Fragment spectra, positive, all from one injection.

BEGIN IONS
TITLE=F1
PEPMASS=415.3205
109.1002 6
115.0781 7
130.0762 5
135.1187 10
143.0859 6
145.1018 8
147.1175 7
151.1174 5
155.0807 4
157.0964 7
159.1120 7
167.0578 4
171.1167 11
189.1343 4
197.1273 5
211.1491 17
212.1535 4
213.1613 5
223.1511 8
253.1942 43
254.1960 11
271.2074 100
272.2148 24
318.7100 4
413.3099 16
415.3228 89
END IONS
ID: Ion formula probably C27H43O3+. This scan alone may not settle the call. Eluted at 7.6 min.

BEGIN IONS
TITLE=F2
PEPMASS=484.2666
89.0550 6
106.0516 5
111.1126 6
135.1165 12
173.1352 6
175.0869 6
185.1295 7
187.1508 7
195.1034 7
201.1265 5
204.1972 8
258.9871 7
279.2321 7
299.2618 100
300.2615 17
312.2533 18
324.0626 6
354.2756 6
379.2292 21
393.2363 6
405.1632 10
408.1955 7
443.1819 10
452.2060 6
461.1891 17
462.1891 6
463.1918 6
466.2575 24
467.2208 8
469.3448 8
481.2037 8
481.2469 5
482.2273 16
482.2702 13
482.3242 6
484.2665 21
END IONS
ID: Ion formula probably C21H43NO9P+. Eluted at 5.3 min.

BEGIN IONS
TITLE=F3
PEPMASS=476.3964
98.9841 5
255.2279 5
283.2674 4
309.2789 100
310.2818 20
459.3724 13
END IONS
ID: Ion formula probably C26H54NO6+. This scan alone may not settle the call. Some main peaks are unassigned, so the spectrum may be mixed. Eluted at 7.7 min.

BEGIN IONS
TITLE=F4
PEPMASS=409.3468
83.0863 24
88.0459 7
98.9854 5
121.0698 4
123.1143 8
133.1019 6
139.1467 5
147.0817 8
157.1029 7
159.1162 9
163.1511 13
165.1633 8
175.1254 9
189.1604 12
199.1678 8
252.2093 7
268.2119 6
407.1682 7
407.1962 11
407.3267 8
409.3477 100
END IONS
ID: Ion formula probably C29H45O+. Another ion of the same compound would help confirm this. Eluted at 9.5 min.

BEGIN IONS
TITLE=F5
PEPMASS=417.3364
95.0830 4
119.0826 5
121.1004 4 C9H13+
122.1066 4
133.0932 4
147.1175 7 C11H15+
151.0862 3
159.1175 11 C12H15+
161.1306 6
163.1083 3
173.1317 10 C13H17+
182.1367 4
185.1296 5
219.1369 3
253.1943 4
255.1423 3
255.2087 52
256.2127 6
265.2534 6 C18H33O+
273.2214 58 C19H29O+
274.2282 18
309.2789 73 C20H37O2+
310.2835 18
311.2770 10
352.1951 3
399.3303 3
415.3163 9
415.3559 5
417.3365 100 C27H45O3+ precursor
END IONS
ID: [M+H]+ of C27H44O3; probably Tigogenin, CC1CCC2(OC1)OC1CC3C4CCC5CC(O)CCC5(C)C4CCC3(C)C1C2C or a near isomer. Eluted at 7.7 min.
Ranked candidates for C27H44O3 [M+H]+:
0.26 Tigogenin, CC1CCC2(OC1)OC1CC3C4CCC5CC(O)CCC5(C)C4CCC3(C)C1C2C
0.18 CC1CCC2(OC1)OC1CC3C4CCC5CCC(O)CC5(C)C4CCC3(C)C1C2C
0.08 CC1=C(CCC(C)CO)OC2CC3C4CCC5CC(O)CCC5(C)C4CCC3(C)C12
0.06 CC1CCC2(OC1)OC1CC3C4CCC5C(O)CCCC5(C)C4CCC3(C)C1C2C
0.05 CC1CCC2(OC1)OC1CC3C4CCC5CCCCC5(C)C4CC(O)C3(C)C1C2C
0.37 not listed

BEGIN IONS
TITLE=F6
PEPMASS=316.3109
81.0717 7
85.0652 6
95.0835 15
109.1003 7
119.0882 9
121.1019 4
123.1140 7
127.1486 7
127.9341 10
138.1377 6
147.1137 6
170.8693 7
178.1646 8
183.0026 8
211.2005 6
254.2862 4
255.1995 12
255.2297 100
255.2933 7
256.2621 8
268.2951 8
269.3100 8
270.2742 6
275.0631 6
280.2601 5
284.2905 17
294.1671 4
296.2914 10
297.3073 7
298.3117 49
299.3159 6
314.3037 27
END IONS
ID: Small ions: 85.0652 C5H9O+. Eluted at 7.0 min.

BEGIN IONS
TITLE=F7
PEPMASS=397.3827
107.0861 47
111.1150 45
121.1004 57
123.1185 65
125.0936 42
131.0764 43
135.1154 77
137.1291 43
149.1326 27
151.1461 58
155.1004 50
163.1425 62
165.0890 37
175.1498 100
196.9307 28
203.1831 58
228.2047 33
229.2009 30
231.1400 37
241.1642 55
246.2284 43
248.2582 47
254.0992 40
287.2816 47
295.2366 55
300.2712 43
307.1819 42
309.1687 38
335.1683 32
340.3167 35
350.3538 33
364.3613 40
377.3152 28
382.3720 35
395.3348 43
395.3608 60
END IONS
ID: Ion formula probably C29H49+. This scan alone may not settle the call. Eluted at 7.1 min.

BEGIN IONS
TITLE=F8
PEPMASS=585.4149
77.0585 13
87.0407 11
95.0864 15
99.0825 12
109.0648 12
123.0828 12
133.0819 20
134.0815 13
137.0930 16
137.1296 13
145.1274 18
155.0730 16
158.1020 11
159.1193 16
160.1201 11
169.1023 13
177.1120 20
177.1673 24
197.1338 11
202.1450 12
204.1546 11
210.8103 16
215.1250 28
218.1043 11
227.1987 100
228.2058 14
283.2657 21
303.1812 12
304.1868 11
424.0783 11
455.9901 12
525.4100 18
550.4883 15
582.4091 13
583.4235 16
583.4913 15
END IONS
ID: Small ions: 134.0815 C5H12NO3+, 109.0648 C7H9O+. Eluted at 8.5 min.

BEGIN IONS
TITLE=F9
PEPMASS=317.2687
81.0659 16
83.0850 41 C6H11+
95.0860 27 C7H11+
97.0639 10 C6H9O+
97.1022 37 C7H13+
109.1038 11
110.1053 13
111.1158 22
121.1018 17 C9H13+
123.1158 10
135.1164 17 C10H15+
137.0631 16
137.1330 16 C10H17+
143.1072 10 C8H15O2+
149.1331 12 C11H17+
151.1147 22
153.1287 14
161.1302 24
163.1483 18 C12H19+
165.1239 10
167.1449 14
169.1590 11 C11H21O+
171.1384 46 C10H19O2+
176.1513 9
179.1435 13
189.1659 9
193.1583 15
211.1665 16
239.1612 17
245.2282 28
246.2306 8
263.2365 100 C18H31O+
264.2419 18
281.2466 79 C18H33O2+
282.2499 32
299.2599 15
END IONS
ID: Likely formula C18H36O4 ([M+H]+, ion C18H37O4+). Likely class: Fatty Acyls. Eluted at 4.9 min.
Ranked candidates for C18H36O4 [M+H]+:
0.26 9,10-Dihydroxystearic acid, CCCCCCCCC(O)C(O)CCCCCCCC(=O)O
0.74 not listed

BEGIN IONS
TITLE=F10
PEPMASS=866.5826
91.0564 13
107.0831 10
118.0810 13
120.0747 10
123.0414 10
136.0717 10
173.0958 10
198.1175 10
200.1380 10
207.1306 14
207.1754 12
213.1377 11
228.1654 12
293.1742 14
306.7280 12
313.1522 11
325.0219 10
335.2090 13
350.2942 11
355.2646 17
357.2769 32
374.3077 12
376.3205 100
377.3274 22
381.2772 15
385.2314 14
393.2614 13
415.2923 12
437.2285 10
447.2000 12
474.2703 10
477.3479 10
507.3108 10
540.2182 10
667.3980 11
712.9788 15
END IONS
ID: Unassigned. Eluted at 4.8 min.

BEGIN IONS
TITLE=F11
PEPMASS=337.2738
81.0703 5 C6H9+
83.0848 2 C6H11+
93.0713 2
95.0868 10
97.0685 1
97.1011 1 C7H13+
99.0788 1
105.0448 1
105.0709 1 C8H9+
107.0846 2 C8H11+
109.0654 1 C7H9O+
109.1004 5 C8H13+
110.0914 1
111.0799 3 C7H11O+
119.0869 1
121.0999 2
123.1149 4
125.0960 2 C8H13O+
133.1013 2 C10H13+
135.1169 1 C10H15+
137.1328 2 C10H17+
139.1142 1
141.1201 1
143.1163 1
147.1192 2
149.1307 1
151.1493 2
152.1119 1
153.1270 1 C10H17O+
161.1323 1 C12H17+
203.1382 1
207.1745 1 C14H23O+
221.1928 1
245.2244 2
263.2368 1 C18H31O+
337.2737 100 C21H37O3+ precursor
END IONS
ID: The ion is C21H37O3+. This scan alone may not settle the call. Eluted at 6.8 min.

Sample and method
Organism or sample type: Homo sapiens
Acquired on: maXis impact HD
Sample: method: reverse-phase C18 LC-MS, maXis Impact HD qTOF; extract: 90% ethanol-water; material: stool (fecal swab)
Study: American Gut Phase 1 - Metabolomics
